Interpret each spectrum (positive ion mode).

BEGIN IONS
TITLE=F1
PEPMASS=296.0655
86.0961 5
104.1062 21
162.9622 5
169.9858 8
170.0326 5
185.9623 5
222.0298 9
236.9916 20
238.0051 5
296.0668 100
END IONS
Neutral losses: C3H9N to 236.9916. Likely Glycero-3-phosphocholine, C[N+](C)(C)CCOP(=O)([O-])OCC(O)CO (C8H20NO6P, [M+K]+). Likely class: Glycerophospholipids. This scan alone may not settle the call. Observed at 0.3 min.
Chance of each structure for C8H20NO6P [M+K]+: Glycero-3-phosphocholine, C[N+](C)(C)CCOP(=O)([O-])OCC(O)CO 0.89; not listed 0.11

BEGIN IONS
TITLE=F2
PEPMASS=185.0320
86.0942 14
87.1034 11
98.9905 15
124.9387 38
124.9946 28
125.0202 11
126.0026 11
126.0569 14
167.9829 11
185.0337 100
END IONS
Ion formula probably C5H10KN2O3+. Another ion of the same compound would help confirm this. Observed at 0.3 min.

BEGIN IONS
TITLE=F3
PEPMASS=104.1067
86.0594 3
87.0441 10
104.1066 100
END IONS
Ion formula probably C5H14NO+. This scan alone may not settle the call. Observed at 0.3 min.

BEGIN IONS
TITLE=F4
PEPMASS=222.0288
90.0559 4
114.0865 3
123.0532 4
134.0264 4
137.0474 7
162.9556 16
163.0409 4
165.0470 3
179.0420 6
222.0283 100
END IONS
Neutral losses: C3H9N to 162.9556. Ion formula probably C5H14KNO4P+. This scan alone may not settle the call. Observed at 0.3 min.

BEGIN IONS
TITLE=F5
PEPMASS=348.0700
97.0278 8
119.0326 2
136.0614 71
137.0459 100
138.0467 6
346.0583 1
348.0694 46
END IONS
Peaks explained: 137.0459 C5H5N4O+, 136.0614 C5H6N5+, 97.0278 C5H5O2+. Likely adenosine 5'-monophosphate, Nc1ncnc2c1ncn2C1OC(COP(=O)(O)O)C(O)C1O (C10H14N5O7P, [M+H]+). Observed at 0.5 min.
Chance of each structure for C10H14N5O7P [M+H]+: adenosine 5'-monophosphate, Nc1ncnc2c1ncn2C1OC(COP(=O)(O)O)C(O)C1O 0.73; 2'-Adenylic acid, Nc1ncnc2c1ncn2C1OC(CO)C(O)C1OP(=O)(O)O 0.04; 3'-AMP, Nc1ncnc2c1ncn2C1OC(CO)C(OP(=O)(O)O)C1O 0.03; not listed 0.20

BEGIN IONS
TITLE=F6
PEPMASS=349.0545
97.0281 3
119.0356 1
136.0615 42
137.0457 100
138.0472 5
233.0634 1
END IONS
Tentatively Inosine-5'-monophosphate, O=c1nc[nH]c2c1ncn2C1OC(COP(=O)(O)O)C(O)C1O (C10H13N4O8P, [M+H]+). Observed at 0.5 min.
Chance of each structure for C10H13N4O8P [M+H]+: Inosine-5'-monophosphate, O=c1nc[nH]c2c1ncn2C1OC(COP(=O)(O)O)C(O)C1O 0.68; not listed 0.32

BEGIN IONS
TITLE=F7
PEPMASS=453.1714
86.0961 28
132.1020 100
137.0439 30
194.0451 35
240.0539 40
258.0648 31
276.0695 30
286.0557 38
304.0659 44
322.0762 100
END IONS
By mass alone: 132.1020 C6H14NO2+, 86.0961 C5H12N+. Often a marker: 86.0961 (leucine or isoleucine immonium); isomers are possible. No formula scored well. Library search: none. Observed at 0.5 min.

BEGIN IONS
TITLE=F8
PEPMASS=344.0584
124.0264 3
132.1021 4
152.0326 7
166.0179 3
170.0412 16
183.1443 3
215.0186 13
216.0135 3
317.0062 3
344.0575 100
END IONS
Assigned ions: 216.0135 C7H6NO7+, 215.0186 C8H7O7+, 170.0412 C5H9NNaO4+. Ion formula probably C11H15NNaO10+. Observed at 0.6 min.

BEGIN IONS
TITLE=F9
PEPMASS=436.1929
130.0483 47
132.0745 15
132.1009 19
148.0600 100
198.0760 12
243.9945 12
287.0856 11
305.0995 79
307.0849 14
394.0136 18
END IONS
No formula scored well. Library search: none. Observed at 0.6 min.

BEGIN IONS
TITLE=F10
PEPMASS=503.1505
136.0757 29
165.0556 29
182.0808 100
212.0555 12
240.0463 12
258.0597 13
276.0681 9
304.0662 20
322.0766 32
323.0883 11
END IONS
Neutral losses: C6H12O6 to 323.0883. Fragments: 322.0766 C11H16NO10+, 182.0808 C9H12NO3+. Ion formula probably C20H27N2O13+. Observed at 0.6 min.
Chance of each structure for C20H26N2O13 [M+H]+: O=C(O)CCC(NC(=O)C(O)C(O)C(O)C(O)C(=O)O)C(=O)NC(Cc1ccc(O)cc1)C(=O)O (in silico) 0.13; not listed 0.87

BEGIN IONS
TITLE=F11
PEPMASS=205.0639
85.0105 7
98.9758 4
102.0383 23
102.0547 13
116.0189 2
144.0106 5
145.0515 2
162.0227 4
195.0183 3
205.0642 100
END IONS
Composition C7H13N2O3S+; not identified further. This scan alone may not settle the call. Observed at 0.6 min.

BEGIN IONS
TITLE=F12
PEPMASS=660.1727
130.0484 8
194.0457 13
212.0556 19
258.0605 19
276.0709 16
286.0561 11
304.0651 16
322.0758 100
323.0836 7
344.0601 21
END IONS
Ion formula probably C22H34N3O20+. Another ion of the same compound would help confirm this. Observed at 0.6 min.

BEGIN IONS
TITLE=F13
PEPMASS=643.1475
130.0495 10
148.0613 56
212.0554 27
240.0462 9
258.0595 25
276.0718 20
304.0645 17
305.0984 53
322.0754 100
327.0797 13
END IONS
The ion at 322.0754 would be the monomer if this is a proton-bound dimer. By mass alone: 148.0613 C6H6N5+, 130.0495 C5H8NO3+. No formula scored well. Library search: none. Observed at 0.6 min.

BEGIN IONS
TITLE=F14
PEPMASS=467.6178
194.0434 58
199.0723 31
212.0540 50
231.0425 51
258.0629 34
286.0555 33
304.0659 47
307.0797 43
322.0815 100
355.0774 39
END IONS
No formula scored well. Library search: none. Observed at 0.6 min.

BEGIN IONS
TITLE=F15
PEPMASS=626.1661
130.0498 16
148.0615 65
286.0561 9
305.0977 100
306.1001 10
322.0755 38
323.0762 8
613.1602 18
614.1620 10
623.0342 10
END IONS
By mass alone: 148.0615 C6H6N5+, 130.0498 C5H8NO3+. No formula scored well. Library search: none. Observed at 0.6 min.

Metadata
Mass spectrometer: maXis
Run type: pooled QC
Title: CalTech murine model autism study
Tags: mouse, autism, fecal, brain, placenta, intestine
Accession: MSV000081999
